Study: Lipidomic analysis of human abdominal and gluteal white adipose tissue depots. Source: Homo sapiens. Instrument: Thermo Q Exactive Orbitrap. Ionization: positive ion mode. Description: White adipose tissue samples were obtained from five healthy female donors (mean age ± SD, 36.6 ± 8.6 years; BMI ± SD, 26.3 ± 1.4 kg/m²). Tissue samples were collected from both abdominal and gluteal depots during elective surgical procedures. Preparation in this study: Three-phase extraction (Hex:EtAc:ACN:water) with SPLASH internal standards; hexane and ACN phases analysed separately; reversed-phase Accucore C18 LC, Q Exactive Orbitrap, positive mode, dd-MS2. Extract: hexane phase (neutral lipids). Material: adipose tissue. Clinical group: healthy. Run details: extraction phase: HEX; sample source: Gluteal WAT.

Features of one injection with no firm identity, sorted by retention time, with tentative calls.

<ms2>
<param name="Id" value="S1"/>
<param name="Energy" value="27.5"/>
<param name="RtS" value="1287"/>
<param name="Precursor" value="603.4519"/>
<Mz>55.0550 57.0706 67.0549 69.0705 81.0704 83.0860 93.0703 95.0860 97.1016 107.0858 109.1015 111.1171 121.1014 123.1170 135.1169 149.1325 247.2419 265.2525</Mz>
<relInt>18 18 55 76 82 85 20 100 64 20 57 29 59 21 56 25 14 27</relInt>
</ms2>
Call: Low-mass fragments fit 111.1171 C8H15+, 109.1015 C8H13+, 107.0858 C8H11+, 97.1016 C7H13+, 95.0860 C7H11+, 93.0703 C7H9+, 83.0860 C6H11+, 81.0704 C6H9+, 69.0705 C5H9+, 67.0549 C5H7+, 57.0706 C4H9+, 55.0550 C4H7+. The spectrum may be mixed.

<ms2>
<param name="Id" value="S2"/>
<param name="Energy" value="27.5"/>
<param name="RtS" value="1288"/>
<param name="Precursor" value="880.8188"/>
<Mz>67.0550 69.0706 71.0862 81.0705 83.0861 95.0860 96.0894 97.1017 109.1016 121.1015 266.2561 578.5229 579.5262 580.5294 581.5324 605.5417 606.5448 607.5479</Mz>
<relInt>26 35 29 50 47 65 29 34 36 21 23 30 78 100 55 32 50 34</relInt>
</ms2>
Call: Low-mass fragments fit 109.1016 C8H13+, 97.1017 C7H13+, 95.0860 C7H11+, 83.0861 C6H11+, 81.0705 C6H9+, 71.0862 C5H11+, 69.0706 C5H9+, 67.0550 C5H7+.

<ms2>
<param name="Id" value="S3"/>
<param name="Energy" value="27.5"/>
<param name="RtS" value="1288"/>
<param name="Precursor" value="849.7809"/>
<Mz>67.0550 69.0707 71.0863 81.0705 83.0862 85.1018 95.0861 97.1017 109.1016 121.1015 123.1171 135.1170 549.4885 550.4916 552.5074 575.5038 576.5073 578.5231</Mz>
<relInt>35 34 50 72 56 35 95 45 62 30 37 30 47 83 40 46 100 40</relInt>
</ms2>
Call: Low-mass fragments fit 109.1016 C8H13+, 97.1017 C7H13+, 95.0861 C7H11+, 85.1018 C6H13+, 83.0862 C6H11+, 81.0705 C6H9+, 71.0863 C5H11+, 69.0707 C5H9+, 67.0550 C5H7+.

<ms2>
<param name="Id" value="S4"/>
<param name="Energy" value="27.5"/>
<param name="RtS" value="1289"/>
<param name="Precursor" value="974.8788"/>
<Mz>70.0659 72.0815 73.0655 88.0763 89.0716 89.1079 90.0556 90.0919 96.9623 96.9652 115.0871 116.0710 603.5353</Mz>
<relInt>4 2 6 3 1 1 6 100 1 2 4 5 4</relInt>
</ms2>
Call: Low-mass fragments fit 90.0919 C4H12NO+, 90.0556 C3H8NO2+, 73.0655 C4H9O+.

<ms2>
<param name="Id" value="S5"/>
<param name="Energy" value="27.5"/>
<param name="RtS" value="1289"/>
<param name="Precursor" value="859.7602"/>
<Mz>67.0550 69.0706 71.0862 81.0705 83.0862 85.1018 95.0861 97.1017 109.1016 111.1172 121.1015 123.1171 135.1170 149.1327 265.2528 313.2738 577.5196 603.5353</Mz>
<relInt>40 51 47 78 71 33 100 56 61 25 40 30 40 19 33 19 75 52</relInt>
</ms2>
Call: Low-mass fragments fit 149.1327 C11H17+, 111.1172 C8H15+, 109.1016 C8H13+, 97.1017 C7H13+, 95.0861 C7H11+, 85.1018 C6H13+, 83.0862 C6H11+, 81.0705 C6H9+, 71.0862 C5H11+, 69.0706 C5H9+, 67.0550 C5H7+.

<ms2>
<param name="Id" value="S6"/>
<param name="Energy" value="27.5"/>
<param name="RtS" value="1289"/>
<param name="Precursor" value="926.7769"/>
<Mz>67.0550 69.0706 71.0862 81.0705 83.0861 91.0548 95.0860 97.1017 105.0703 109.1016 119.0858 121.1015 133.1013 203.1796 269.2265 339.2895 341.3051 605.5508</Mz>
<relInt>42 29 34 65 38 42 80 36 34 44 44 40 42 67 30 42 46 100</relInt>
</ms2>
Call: Low-mass fragments fit 133.1013 C10H13+, 119.0858 C9H11+, 109.1016 C8H13+, 105.0703 C8H9+, 97.1017 C7H13+, 95.0860 C7H11+, 91.0548 C7H7+, 83.0861 C6H11+, 81.0705 C6H9+, 71.0862 C5H11+, 69.0706 C5H9+, 67.0550 C5H7+. The spectrum may be mixed.

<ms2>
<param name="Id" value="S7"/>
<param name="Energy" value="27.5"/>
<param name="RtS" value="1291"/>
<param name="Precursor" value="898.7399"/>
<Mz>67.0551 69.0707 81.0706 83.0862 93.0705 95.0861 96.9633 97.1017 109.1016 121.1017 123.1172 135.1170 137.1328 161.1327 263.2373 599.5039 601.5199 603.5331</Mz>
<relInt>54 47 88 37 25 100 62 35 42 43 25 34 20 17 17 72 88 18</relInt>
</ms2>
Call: Low-mass fragments fit 161.1327 C12H17+, 137.1328 C10H17+, 109.1016 C8H13+, 97.1017 C7H13+, 95.0861 C7H11+, 93.0705 C7H9+, 83.0862 C6H11+, 81.0706 C6H9+, 69.0707 C5H9+, 67.0551 C5H7+.

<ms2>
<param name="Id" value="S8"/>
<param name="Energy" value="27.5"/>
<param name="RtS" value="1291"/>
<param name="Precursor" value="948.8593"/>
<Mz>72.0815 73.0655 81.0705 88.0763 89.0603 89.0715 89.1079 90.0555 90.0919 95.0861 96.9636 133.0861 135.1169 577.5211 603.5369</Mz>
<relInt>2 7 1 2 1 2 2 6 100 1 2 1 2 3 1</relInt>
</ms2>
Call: Low-mass fragments fit 90.0919 C4H12NO+, 90.0555 C3H8NO2+, 73.0655 C4H9O+.

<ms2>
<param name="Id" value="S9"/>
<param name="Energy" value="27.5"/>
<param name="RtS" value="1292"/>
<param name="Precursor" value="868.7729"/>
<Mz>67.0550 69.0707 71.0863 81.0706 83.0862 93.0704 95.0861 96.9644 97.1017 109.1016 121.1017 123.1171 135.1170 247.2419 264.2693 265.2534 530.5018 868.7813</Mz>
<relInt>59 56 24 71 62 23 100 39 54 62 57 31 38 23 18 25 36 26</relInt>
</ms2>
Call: Best ion formula, uncertain: C56H102NO5+. This ion alone may not settle the call. (p = 0.62).
Peak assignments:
  m/z 67.0550 C5H7+
  m/z 69.0707 C5H9+
  m/z 71.0863 C5H11+
  m/z 81.0706 C6H9+
  m/z 83.0862 C6H11+
  m/z 93.0704 C7H9+
  m/z 95.0861 C7H11+
  m/z 97.1017 C7H13+
  m/z 109.1016 C8H13+
  m/z 264.2693 C18H34N+
  m/z 265.2534 C18H33O+
  m/z 868.7813 C56H102NO5+ (precursor)

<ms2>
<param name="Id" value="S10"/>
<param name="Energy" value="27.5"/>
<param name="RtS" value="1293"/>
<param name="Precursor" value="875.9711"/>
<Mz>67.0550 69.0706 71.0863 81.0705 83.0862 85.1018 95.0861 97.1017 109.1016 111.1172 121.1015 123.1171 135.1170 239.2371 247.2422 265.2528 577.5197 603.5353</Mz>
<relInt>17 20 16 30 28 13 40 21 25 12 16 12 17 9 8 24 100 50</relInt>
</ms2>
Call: Low-mass fragments fit 111.1172 C8H15+, 109.1016 C8H13+, 97.1017 C7H13+, 95.0861 C7H11+, 85.1018 C6H13+, 83.0862 C6H11+, 81.0705 C6H9+, 71.0863 C5H11+, 69.0706 C5H9+, 67.0550 C5H7+. The spectrum may be mixed.

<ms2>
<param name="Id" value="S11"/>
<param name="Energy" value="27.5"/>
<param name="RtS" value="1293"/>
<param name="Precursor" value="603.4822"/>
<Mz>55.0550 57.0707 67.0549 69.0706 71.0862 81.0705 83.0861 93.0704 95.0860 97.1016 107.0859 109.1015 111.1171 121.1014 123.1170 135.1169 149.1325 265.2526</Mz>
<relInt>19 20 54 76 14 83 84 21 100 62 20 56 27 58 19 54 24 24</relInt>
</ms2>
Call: Low-mass fragments fit 149.1325 C11H17+, 111.1171 C8H15+, 109.1015 C8H13+, 107.0859 C8H11+, 97.1016 C7H13+, 95.0860 C7H11+, 93.0704 C7H9+, 83.0861 C6H11+, 81.0705 C6H9+, 71.0862 C5H11+, 69.0706 C5H9+, 67.0549 C5H7+, 57.0707 C4H9+, 55.0550 C4H7+. Ranked ion formulas (unconfirmed): C34H67O8+, score 0.44. The spectrum may be mixed.

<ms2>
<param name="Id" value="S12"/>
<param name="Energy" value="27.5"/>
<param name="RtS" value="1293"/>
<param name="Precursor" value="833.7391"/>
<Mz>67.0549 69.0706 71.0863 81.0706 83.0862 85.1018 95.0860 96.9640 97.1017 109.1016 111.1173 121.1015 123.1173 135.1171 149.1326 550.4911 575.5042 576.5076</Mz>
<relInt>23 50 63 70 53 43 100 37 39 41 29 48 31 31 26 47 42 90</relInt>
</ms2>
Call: Low-mass fragments fit 149.1326 C11H17+, 111.1173 C8H15+, 109.1016 C8H13+, 97.1017 C7H13+, 95.0860 C7H11+, 85.1018 C6H13+, 83.0862 C6H11+, 81.0706 C6H9+, 71.0863 C5H11+, 69.0706 C5H9+, 67.0549 C5H7+.

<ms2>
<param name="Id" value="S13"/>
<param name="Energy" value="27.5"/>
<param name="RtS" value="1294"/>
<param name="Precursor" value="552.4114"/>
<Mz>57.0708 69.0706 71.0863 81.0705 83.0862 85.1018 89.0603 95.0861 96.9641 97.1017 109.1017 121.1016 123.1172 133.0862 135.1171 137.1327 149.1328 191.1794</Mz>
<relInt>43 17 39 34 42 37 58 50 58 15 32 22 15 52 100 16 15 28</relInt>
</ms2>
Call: Best ion formula, uncertain: C28H58NO9+. (p = 0.64).
Peak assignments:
  m/z 57.0708 C4H9+
  m/z 69.0706 C5H9+
  m/z 71.0863 C5H11+
  m/z 81.0705 C6H9+
  m/z 83.0862 C6H11+
  m/z 85.1018 C6H13+
  m/z 89.0603 C4H9O2+
  m/z 95.0861 C7H11+
  m/z 97.1017 C7H13+
  m/z 109.1017 C8H13+
  m/z 133.0862 C6H13O3+
  m/z 137.1327 C10H17+
  m/z 149.1328 C11H17+
  m/z 191.1794 C14H23+

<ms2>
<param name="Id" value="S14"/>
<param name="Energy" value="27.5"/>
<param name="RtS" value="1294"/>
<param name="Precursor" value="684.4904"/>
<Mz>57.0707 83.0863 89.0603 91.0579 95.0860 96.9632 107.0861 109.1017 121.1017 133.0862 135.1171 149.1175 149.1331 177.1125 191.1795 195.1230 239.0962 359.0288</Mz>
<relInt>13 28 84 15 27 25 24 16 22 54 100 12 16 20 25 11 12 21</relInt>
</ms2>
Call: Best ion formula, uncertain: C34H70NO12+. (p = 0.70).
Peak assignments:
  m/z 57.0707 C4H9+
  m/z 83.0863 C6H11+
  m/z 89.0603 C4H9O2+
  m/z 95.0860 C7H11+
  m/z 107.0861 C8H11+
  m/z 109.1017 C8H13+
  m/z 133.0862 C6H13O3+
  m/z 149.1175 C7H17O3+
  m/z 149.1331 C11H17+
  m/z 177.1125 C8H17O4+
  m/z 191.1795 C14H23+
  m/z 195.1230 C8H19O5+
Ranked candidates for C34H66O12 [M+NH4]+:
  CC(C)CC(C)(C#CC(C)(CC(C)C)OCCOCCOCCOCCOCCO)OCCOCCOCCOCCOCCO: 0.20
  something else: 0.80

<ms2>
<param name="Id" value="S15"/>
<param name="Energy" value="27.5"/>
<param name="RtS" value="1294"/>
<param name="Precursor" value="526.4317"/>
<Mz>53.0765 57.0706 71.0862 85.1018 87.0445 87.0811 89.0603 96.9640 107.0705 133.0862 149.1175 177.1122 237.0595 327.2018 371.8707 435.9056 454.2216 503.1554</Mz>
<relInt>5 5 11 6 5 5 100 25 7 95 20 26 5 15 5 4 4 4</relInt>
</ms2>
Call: Likely formula C27H56O8 ([M+NH4]+, ion C27H60NO8+). Likely class: Organooxygen compounds. (p = 0.88).
Peak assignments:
  m/z 57.0706 C4H9+
  m/z 71.0862 C5H11+
  m/z 85.1018 C6H13+
  m/z 87.0445 C4H7O2+
  m/z 87.0811 C5H11O+
  m/z 107.0705 C4H11O3+
  m/z 149.1175 C7H17O3+
  m/z 327.2018 C14H31O8+
Ranked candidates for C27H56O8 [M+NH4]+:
  CCCCCCCCCCCCCOCCOCCOCCOCCOCCOCCOCCO: 0.23
  CC(C)CCCCCCCCCCOCCOCCOCCOCCOCCOCCOCCO: 0.07
  CCCCCCCCCCCC(C)OCCOCCOCCOCCOCCOCCOCCO (in silico): 0.04
  something else: 0.66

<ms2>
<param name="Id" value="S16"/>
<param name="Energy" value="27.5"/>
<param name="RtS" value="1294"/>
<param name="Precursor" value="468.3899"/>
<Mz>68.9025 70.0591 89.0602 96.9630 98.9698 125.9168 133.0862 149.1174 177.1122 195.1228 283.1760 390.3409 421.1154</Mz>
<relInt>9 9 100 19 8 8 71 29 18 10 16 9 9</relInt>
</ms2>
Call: [M+NH4]+ of C24H50O7; a weak lead is Hexaethylene glycol monododecyl ether, CCCCCCCCCCCCOCCOCCOCCOCCOCCOCCO or something close to it. Likely class: Organooxygen compounds. (p = 0.51).
Peak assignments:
  m/z 149.1174 C7H17O3+
  m/z 195.1228 C8H19O5+
  m/z 283.1760 C12H27O7+
Ranked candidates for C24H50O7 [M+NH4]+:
  Hexaethylene glycol monododecyl ether, CCCCCCCCCCCCOCCOCCOCCOCCOCCOCCO: 0.28
  CCCCCCCCCCC(C)OCCOCCOCCOCCOCCOCCO (in silico): 0.03
  something else: 0.69

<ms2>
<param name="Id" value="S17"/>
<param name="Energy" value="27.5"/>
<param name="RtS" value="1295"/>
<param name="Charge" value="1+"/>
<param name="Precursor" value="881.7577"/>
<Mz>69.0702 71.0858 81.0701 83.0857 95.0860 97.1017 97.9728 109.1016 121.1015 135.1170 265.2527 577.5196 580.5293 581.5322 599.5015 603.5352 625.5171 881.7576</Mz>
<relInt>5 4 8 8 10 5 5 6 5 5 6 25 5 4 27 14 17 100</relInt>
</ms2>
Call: Likely formula C55H102O6 ([M+Na]+, ion C55H102NaO6+). Likely class: Glycerolipids. (p = 0.89).
Peak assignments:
  m/z 69.0702 C5H9+
  m/z 71.0858 C5H11+
  m/z 81.0701 C6H9+
  m/z 83.0857 C6H11+
  m/z 95.0860 C7H11+
  m/z 97.1017 C7H13+
  m/z 109.1016 C8H13+
  m/z 581.5322 C40H69O2+
  m/z 599.5015 C37H68NaO4+
  m/z 625.5171 C39H70NaO4+
  m/z 881.7576 C55H102NaO6+ (precursor)

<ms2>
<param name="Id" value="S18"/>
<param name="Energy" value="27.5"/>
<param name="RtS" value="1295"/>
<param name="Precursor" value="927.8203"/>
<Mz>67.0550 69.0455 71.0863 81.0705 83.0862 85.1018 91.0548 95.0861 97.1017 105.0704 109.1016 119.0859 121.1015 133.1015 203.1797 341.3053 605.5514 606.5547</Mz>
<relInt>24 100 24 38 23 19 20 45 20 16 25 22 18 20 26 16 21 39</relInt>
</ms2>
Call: Composition C59H108NO6+; not identified further. Likely class: Glycerolipids. What was isolated is the M+1 isotope of that ion. (p = 0.98)

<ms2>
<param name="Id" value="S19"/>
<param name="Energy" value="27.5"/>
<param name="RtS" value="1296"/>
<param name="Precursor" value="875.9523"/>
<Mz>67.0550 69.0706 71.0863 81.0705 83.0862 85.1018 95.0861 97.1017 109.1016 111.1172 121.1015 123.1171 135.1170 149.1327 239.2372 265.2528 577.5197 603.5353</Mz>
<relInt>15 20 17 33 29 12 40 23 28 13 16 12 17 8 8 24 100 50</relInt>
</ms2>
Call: Low-mass fragments fit 149.1327 C11H17+, 111.1172 C8H15+, 109.1016 C8H13+, 97.1017 C7H13+, 95.0861 C7H11+, 85.1018 C6H13+, 83.0862 C6H11+, 81.0705 C6H9+, 71.0863 C5H11+, 69.0706 C5H9+, 67.0550 C5H7+. The spectrum may be mixed.

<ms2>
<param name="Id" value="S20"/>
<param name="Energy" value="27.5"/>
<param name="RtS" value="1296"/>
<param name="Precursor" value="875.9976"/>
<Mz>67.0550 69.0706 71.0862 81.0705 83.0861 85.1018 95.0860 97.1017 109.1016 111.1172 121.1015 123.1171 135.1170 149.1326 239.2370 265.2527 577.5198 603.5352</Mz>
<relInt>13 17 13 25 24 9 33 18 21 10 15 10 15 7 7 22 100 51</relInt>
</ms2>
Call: Low-mass fragments fit 149.1326 C11H17+, 111.1172 C8H15+, 109.1016 C8H13+, 97.1017 C7H13+, 95.0860 C7H11+, 85.1018 C6H13+, 83.0861 C6H11+, 81.0705 C6H9+, 71.0862 C5H11+, 69.0706 C5H9+, 67.0550 C5H7+. The spectrum may be mixed.

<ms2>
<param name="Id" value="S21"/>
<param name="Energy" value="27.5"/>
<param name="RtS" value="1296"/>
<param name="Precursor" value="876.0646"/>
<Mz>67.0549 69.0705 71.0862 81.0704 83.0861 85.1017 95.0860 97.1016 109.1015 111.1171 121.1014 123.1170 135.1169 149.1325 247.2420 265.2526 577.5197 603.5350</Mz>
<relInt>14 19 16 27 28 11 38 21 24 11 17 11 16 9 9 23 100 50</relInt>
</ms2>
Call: Low-mass fragments fit 149.1325 C11H17+, 111.1171 C8H15+, 109.1015 C8H13+, 97.1016 C7H13+, 95.0860 C7H11+, 85.1017 C6H13+, 83.0861 C6H11+, 81.0704 C6H9+, 71.0862 C5H11+, 69.0705 C5H9+, 67.0549 C5H7+. The spectrum may be mixed.

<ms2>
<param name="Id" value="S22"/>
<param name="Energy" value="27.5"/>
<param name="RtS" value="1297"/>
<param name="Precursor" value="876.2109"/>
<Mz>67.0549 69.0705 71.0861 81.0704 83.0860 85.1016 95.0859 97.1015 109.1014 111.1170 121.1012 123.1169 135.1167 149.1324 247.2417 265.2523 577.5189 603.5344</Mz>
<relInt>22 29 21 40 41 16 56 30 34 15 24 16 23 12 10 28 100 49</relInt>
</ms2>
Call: Low-mass fragments fit 111.1170 C8H15+, 109.1014 C8H13+, 97.1015 C7H13+, 95.0859 C7H11+, 85.1016 C6H13+, 83.0860 C6H11+, 81.0704 C6H9+, 71.0861 C5H11+, 69.0705 C5H9+, 67.0549 C5H7+. The spectrum may be mixed.

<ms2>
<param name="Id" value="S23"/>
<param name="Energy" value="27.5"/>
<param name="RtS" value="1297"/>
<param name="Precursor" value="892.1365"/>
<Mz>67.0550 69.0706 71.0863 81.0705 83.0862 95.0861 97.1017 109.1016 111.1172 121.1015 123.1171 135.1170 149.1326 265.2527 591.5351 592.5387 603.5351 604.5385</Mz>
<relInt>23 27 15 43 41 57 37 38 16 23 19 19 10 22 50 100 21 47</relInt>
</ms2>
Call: Low-mass fragments fit 149.1326 C11H17+, 111.1172 C8H15+, 109.1016 C8H13+, 97.1017 C7H13+, 95.0861 C7H11+, 83.0862 C6H11+, 81.0705 C6H9+, 71.0863 C5H11+, 69.0706 C5H9+, 67.0550 C5H7+. The spectrum may be mixed.

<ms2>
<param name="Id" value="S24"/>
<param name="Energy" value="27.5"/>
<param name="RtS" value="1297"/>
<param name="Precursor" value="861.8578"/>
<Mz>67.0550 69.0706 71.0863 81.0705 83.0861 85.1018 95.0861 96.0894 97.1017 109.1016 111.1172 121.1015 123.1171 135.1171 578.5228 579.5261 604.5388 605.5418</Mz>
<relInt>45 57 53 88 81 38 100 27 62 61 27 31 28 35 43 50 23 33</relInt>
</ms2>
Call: Low-mass fragments fit 111.1172 C8H15+, 109.1016 C8H13+, 97.1017 C7H13+, 95.0861 C7H11+, 85.1018 C6H13+, 83.0861 C6H11+, 81.0705 C6H9+, 71.0863 C5H11+, 69.0706 C5H9+, 67.0550 C5H7+. The spectrum may be mixed.

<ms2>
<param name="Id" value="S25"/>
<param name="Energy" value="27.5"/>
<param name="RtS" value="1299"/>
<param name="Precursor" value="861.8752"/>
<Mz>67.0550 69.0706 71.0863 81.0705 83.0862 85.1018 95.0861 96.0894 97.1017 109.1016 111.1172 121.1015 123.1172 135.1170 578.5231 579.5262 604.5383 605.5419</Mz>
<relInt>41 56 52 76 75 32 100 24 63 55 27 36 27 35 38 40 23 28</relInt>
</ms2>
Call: Low-mass fragments fit 111.1172 C8H15+, 109.1016 C8H13+, 97.1017 C7H13+, 95.0861 C7H11+, 85.1018 C6H13+, 83.0862 C6H11+, 81.0705 C6H9+, 71.0863 C5H11+, 69.0706 C5H9+, 67.0550 C5H7+. The spectrum may be mixed.
